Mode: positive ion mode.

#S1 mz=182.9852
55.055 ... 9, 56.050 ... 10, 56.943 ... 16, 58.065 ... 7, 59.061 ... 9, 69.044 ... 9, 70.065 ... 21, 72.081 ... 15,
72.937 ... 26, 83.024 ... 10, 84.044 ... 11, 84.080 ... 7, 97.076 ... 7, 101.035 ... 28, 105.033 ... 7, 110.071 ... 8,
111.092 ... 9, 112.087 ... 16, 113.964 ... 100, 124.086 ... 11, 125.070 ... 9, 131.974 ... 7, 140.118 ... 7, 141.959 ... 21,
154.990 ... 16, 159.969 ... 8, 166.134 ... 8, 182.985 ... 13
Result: Probably not a sample metabolite as such: iron adduct ion, FeC5H7N2O2+. Confidence 0.89. Retention time: 4.7 min.

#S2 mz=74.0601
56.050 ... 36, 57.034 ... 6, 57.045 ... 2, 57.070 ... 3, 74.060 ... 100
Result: Ion C3H8NO+, likely [M+H]+ of C3H7NO; structure open. Confidence 0.94. Retention time: 4.6 min.
Chance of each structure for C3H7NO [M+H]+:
0.42 Aminoacetone, CC(=O)CN
0.06 Acetone oxime, CC(C)=NO
0.03 N-Methylacetamide, CNC(C)=O
0.03 3-Aminopropanal, NCCC=O
0.46 none of these
Assigned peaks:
74.060 = C3H8NO+ (precursor)
57.034 = C3H5O+ loss of NH3
56.050 = C3H6N+ loss of H2O

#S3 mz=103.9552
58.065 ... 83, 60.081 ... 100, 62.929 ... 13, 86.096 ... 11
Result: No formula scored well. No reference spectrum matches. Retention time: 4.8 min.

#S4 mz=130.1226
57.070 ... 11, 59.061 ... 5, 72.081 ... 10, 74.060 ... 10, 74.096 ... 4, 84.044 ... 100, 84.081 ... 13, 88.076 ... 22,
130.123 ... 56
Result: Ion formula C7H16NO+; adduct and structure open. Retention time: 4.4 min.

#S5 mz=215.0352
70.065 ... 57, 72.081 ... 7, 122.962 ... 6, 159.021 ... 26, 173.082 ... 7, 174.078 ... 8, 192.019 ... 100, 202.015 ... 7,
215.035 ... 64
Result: Probably not a sample metabolite as such: iron adduct ion, FeC6H13N3O2+. Confidence 0.89. Retention time: 4.8 min.

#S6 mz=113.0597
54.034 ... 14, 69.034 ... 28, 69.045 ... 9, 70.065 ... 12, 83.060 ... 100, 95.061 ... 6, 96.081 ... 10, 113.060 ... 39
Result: Small ions: 83.060 C4H7N2+, 69.045 C3H5N2+, 69.034 C4H5O+, 54.034 C3H4N+. No formula scored well. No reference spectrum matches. Retention time: 4.8 min.

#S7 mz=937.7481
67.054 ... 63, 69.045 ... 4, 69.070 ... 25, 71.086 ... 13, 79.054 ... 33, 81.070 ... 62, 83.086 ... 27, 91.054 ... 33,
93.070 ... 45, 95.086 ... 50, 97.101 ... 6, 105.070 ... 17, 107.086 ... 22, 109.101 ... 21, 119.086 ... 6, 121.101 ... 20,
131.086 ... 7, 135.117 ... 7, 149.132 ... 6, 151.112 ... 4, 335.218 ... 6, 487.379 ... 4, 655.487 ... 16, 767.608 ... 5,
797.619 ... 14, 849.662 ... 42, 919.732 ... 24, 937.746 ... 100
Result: Ion formula probably C57H102NaO8+. Retention time: 4.6 min.
Assigned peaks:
937.746 = C57H102NaO8+ (precursor)
487.379 = C31H51O4+
151.112 = C10H15O+
149.132 = C11H17+
135.117 = C10H15+
131.086 = C10H11+
121.101 = C9H13+
119.086 = C9H11+
109.101 = C8H13+
107.086 = C8H11+
105.070 = C8H9+
97.101 = C7H13+
95.086 = C7H11+
93.070 = C7H9+
91.054 = C7H7+
83.086 = C6H11+
81.070 = C6H9+
79.054 = C6H7+
71.086 = C5H11+
69.070 = C5H9+
67.054 = C5H7+

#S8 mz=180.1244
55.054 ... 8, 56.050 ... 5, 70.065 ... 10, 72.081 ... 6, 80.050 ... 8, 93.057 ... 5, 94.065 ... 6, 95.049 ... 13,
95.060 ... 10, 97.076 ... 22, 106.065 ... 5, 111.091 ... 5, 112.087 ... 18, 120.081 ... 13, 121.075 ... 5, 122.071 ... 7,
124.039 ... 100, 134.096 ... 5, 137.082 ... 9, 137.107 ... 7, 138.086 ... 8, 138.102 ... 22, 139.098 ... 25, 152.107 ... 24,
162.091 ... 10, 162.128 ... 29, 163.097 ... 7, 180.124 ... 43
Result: Ion formula C8H14N5+; adduct and structure open. Retention time: 4.7 min.

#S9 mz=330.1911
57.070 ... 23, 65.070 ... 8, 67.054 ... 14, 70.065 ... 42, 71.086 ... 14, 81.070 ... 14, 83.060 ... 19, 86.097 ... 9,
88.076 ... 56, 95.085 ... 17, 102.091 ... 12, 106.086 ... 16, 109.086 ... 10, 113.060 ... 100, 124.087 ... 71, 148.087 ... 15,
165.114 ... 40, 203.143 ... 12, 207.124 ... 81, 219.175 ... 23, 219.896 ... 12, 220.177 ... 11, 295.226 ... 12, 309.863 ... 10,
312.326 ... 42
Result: Ion formula probably C16H28NO6+. This scan alone may not settle the call. Confidence 0.86. Retention time: 4.5 min.
Assigned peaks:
219.175 = C15H23O+ loss of CH5NO5
203.143 = C14H19O+ loss of C2H9NO5
113.060 = C6H9O2+
106.086 = C4H12NO2+
102.091 = C5H12NO+
95.085 = C7H11+
88.076 = C4H10NO+
86.097 = C5H12N+
81.070 = C6H9+
71.086 = C5H11+
70.065 = C4H8N+
67.054 = C5H7+
57.070 = C4H9+

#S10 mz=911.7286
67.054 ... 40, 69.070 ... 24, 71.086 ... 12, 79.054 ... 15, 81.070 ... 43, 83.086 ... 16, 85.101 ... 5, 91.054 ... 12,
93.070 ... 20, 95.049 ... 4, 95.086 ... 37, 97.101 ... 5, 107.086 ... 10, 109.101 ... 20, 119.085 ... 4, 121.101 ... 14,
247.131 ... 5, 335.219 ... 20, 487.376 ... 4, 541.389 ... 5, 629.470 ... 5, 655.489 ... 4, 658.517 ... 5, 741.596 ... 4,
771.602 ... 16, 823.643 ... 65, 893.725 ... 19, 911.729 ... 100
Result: Ion formula probably C55H100NaO8+. Retention time: 4.5 min.
Assigned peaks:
911.729 = C55H100NaO8+ (precursor)
823.643 = C50H88NaO7+ loss of C5H12O
487.376 = C29H52NaO4+
335.219 = C18H32NaO4+
247.131 = C13H20NaO3+
121.101 = C9H13+
119.085 = C9H11+
109.101 = C8H13+
107.086 = C8H11+
97.101 = C7H13+
95.086 = C7H11+
95.049 = C6H7O+
93.070 = C7H9+
91.054 = C7H7+
85.101 = C6H13+
83.086 = C6H11+
81.070 = C6H9+
79.054 = C6H7+
71.086 = C5H11+
69.070 = C5H9+
67.054 = C5H7+

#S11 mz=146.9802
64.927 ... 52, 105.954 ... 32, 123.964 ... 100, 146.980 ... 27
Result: Reads as inorganic or metal-containing ion. Confidence 0.80. Retention time: 4.8 min.

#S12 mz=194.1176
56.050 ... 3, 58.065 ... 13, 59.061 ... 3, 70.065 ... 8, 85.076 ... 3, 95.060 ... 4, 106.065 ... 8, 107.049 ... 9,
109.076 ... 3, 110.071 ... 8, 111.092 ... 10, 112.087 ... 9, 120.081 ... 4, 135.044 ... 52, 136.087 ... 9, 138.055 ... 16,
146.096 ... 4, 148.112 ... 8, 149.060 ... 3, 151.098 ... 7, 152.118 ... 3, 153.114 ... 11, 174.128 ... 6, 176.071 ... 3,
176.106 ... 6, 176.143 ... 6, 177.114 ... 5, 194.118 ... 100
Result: Ion C11H16NO2+, likely [M+H]+ of C11H15NO2; structure open. Confidence 0.81. Retention time: 4.5 min.
Assigned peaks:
194.118 = C11H16NO2+ (precursor)
176.106 = C11H14NO+ loss of H2O
149.060 = C9H9O2+ loss of C2H7N
148.112 = C10H14N+ loss of CH2O2
146.096 = C10H12N+ loss of CH4O2
138.055 = C7H8NO2+ loss of C4H8
135.044 = C8H7O2+ loss of C3H9N
120.081 = C8H10N+ loss of C3H6O2
107.049 = C7H7O+ loss of C4H9NO
106.065 = C7H8N+ loss of C4H8O2
70.065 = C4H8N+ loss of C7H8O2
58.065 = C3H8N+ loss of C8H8O2
56.050 = C3H6N+ loss of C8H10O2

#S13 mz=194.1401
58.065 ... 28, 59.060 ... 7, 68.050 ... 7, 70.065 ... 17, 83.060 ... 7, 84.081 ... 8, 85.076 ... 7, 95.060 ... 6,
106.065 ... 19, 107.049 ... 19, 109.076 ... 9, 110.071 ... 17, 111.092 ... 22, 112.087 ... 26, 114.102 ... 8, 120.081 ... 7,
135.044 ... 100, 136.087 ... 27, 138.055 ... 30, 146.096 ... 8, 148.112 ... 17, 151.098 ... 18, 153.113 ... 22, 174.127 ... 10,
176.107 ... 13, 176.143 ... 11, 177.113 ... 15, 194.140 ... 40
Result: Ion formula probably C9H16N5+. Confidence 0.83. Retention time: 4.6 min.
Assigned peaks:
194.140 = C9H16N5+ (precursor)
153.113 = C7H13N4+ loss of C2H3N
151.098 = C7H11N4+ loss of C2H5N
136.087 = C7H10N3+ loss of C2H6N2
114.102 = C5H12N3+ loss of C4H4N2
112.087 = C5H10N3+ loss of C4H6N2
111.092 = C6H11N2+ loss of C3H5N3
110.071 = C5H8N3+ loss of C4H8N2
109.076 = C6H9N2+ loss of C3H7N3
106.065 = C7H8N+ loss of C2H8N4
95.060 = C5H7N2+ loss of C4H9N3
85.076 = C4H9N2+ loss of C5H7N3
84.081 = C5H10N+ loss of C4H6N4
83.060 = C4H7N2+ loss of C5H9N3
70.065 = C4H8N+ loss of C5H8N4
68.050 = C4H6N+ loss of C5H10N4
59.060 = C2H7N2+ loss of C7H9N3
58.065 = C3H8N+ loss of C6H8N4

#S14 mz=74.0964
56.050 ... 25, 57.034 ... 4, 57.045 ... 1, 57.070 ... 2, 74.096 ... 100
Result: Ion formula probably C4H12N+. Retention time: 4.6 min.

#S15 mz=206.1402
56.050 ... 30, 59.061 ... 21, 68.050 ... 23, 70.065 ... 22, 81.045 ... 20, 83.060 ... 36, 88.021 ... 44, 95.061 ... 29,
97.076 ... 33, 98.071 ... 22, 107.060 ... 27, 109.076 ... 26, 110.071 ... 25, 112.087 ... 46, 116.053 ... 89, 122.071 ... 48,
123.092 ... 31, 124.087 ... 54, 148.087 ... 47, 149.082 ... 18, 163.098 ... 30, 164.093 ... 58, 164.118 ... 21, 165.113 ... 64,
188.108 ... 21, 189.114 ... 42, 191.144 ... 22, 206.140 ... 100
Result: Ion formula probably C10H16N5+. Confidence 0.80. Retention time: 4.6 min.
Assigned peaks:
206.140 = C10H16N5+ (precursor)
189.114 = C10H13N4+ loss of NH3
165.113 = C8H13N4+ loss of C2H3N
164.118 = C9H14N3+ loss of CH2N2
164.093 = C7H10N5+ loss of C3H6
163.098 = C8H11N4+ loss of C2H5N
149.082 = C7H9N4+ loss of C3H7N
148.087 = C8H10N3+ loss of C2H6N2
124.087 = C6H10N3+ loss of C4H6N2
123.092 = C7H11N2+ loss of C3H5N3
122.071 = C6H8N3+ loss of C4H8N2
112.087 = C5H10N3+ loss of C5H6N2
110.071 = C5H8N3+ loss of C5H8N2
109.076 = C6H9N2+ loss of C4H7N3
107.060 = C6H7N2+ loss of C4H9N3
98.071 = C4H8N3+ loss of C6H8N2
97.076 = C5H9N2+ loss of C5H7N3
95.061 = C5H7N2+ loss of C5H9N3
83.060 = C4H7N2+ loss of C6H9N3
81.045 = C4H5N2+ loss of C6H11N3
70.065 = C4H8N+ loss of C6H8N4
68.050 = C4H6N+ loss of C6H10N4
59.061 = C2H7N2+ loss of C8H9N3
56.050 = C3H6N+ loss of C7H10N4

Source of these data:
Acquired on: Q Exactive
Method: reverse phase C8, positive ESI, Q Exactive Plus, ddMS2
Run type: blank
Data set: Mice GIMap Large-Intestine Positive
